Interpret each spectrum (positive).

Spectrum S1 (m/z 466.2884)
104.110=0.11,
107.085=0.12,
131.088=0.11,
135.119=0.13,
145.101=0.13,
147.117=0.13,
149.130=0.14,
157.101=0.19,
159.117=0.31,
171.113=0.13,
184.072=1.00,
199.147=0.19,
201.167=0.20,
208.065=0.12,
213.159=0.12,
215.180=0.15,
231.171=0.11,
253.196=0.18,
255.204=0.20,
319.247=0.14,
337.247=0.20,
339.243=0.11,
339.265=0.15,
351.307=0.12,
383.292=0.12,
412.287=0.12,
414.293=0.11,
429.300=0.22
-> Losses from the precursor: C5H7NO3 to 337.247. Fragments with one fitting formula: 157.101 C12H13+, 147.117 C11H15+. No formula scored well. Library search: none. Retention time: 307 s.

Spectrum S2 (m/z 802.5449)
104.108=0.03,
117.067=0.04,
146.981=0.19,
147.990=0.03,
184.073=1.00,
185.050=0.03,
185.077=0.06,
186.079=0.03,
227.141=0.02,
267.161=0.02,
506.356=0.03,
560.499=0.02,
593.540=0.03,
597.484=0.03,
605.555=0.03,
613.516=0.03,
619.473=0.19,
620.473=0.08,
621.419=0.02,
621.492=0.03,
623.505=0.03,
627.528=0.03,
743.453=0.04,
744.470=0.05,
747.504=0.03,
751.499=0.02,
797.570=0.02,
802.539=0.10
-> Best ion formula, uncertain: C46H77NO8P+. A better scan would help confirm this. Retention time: 563 s.
Peaks: 184.073 = C5H15NO4P+; 802.539 = C46H77NO8P+ precursor

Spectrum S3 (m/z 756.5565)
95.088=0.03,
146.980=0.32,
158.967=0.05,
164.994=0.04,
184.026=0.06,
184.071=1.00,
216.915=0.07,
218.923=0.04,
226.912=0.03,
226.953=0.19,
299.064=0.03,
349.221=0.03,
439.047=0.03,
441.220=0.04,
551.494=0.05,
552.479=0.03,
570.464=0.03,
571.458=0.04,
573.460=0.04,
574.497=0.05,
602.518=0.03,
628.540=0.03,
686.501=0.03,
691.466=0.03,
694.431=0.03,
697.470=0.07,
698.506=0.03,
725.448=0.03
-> Best ion formula, uncertain: C42H79NO8P+. Retention time: 617 s.
Peaks: 164.994 = C4H6O5P+; 184.071 = C5H15NO4P+

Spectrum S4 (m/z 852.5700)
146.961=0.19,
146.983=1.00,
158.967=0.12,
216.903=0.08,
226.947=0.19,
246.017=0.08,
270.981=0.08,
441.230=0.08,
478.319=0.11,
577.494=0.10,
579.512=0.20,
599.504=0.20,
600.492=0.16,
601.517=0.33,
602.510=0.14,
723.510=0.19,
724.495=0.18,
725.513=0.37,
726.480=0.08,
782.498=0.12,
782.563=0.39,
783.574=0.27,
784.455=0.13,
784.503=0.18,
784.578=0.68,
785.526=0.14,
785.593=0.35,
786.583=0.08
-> Best ion formula, uncertain: C45H84NNaO10P+. Another ion of the same compound would help confirm this. Retention time: 716 s.
Peaks: 478.319 = C27H44NO6+; 782.498 = C40H74NNaO10P+ loss of C5H10; 784.503 = C40H76NNaO10P+ loss of C5H8

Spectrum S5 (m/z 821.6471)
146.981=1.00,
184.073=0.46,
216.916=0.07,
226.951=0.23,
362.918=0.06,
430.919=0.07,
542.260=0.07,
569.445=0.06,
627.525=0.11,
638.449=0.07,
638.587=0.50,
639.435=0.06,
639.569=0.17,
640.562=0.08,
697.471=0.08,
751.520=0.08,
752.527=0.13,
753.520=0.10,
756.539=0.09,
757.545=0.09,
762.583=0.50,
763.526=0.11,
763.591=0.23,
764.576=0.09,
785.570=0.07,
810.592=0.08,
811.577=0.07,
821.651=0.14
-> Best ion formula, uncertain: C46H91N2NaO6P+. Retention time: 732 s.
Peaks: 638.449 = C34H66NNaO6P+; 640.562 = C40H75NNaO3+; 762.583 = C43H82NNaO6P+ loss of C3H9N; 763.591 = C44H85NaO6P+ loss of C2H6N2; 821.651 = C46H91N2NaO6P+ precursor

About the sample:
Source given for the study: animalia
Acquired on: maXis
Preparation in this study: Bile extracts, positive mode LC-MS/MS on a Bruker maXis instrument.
Method: positive mode LC-MS/MS, maXis
Material: bile
Title: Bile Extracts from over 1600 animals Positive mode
